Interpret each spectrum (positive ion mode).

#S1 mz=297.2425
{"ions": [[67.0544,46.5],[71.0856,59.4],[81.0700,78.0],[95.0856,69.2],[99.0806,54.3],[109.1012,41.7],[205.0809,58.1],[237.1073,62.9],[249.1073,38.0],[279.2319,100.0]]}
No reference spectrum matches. Formula: undetermined. Neutral losses: H2O to 279.2319. By mass alone: 109.1012 C8H13+, 99.0806 C6H11O+, 95.0856 C7H11+, 81.0700 C6H9+, 71.0856 C5H11+, 67.0544 C5H7+. Elutes at 148 s.

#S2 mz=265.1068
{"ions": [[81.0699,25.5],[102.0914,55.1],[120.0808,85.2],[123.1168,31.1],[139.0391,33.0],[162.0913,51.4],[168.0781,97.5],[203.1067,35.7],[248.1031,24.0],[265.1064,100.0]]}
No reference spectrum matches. Formula: undetermined. By mass alone: 139.0391 C7H7O3+, 123.1168 C9H15+, 120.0808 C8H10N+, 102.0914 C5H12NO+, 81.0699 C6H9+. Often a marker: 120.0808 (phenylalanine immonium); isomers are possible. Elutes at 149 s.

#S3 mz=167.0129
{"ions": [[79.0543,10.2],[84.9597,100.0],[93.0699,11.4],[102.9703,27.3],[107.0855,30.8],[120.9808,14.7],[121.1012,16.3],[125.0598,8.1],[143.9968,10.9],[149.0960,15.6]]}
Likely inorganic or metal-containing ion. This scan alone may not settle the call. Elutes at 149 s.

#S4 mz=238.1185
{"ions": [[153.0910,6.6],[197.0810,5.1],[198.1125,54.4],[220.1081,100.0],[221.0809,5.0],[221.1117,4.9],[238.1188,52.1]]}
Best ion formula, uncertain: C11H16N3O3+. This scan alone may not settle the call. Elutes at 149 s.
Fragment ions: 153.0910: C9H13O2+ | 198.1125: C10H16NO3+ | 220.1081: C11H14N3O2+ | 238.1188: C11H16N3O3+ precursor

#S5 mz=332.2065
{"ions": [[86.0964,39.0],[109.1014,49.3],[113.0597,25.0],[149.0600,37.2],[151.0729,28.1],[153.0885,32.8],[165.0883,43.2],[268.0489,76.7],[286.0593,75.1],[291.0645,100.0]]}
Best ion formula, uncertain: C16H30NO6+. This scan alone may not settle the call. Some main peaks are unassigned, so the spectrum may be mixed. Elutes at 150 s.

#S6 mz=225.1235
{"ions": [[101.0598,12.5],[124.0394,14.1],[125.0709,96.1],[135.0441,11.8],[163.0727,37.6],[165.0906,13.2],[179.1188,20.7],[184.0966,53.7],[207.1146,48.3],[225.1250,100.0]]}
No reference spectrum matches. Formula: undetermined. Neutral losses: CH2O2 to 179.1188. By mass alone: 125.0709 C6H9N2O+, 124.0394 C6H6NO2+, 101.0598 C5H9O2+. Elutes at 150 s.

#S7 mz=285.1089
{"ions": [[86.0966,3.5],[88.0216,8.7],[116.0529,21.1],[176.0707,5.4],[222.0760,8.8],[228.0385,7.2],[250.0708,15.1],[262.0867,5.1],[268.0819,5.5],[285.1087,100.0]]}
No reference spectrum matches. Formula: undetermined. Neutral losses: NH3 to 268.0819, H2O + NH3 to 250.0708. By mass alone: 86.0966 C5H12N+. Often a marker: 86.0966 (leucine or isoleucine immonium); isomers are possible. Elutes at 150 s.

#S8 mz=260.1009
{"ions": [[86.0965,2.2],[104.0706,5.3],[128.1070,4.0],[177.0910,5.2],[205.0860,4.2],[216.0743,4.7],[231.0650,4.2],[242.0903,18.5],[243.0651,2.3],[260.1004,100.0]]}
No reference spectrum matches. Tentative formulas, best first: C11H15N3NaO3+ 0.09; C6H19N3O6P+ 0.09. Neutral losses: H2O to 242.0903. By mass alone: 128.1070 C7H14NO+, 104.0706 C4H10NO2+, 86.0965 C5H12N+. Elutes at 151 s.

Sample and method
Organism: Alternaria
Acquired on: Q Exactive
Sample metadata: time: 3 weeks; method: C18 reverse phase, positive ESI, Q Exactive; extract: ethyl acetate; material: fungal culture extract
Data set: Chemical and Genetic Fungal Diversity
Repository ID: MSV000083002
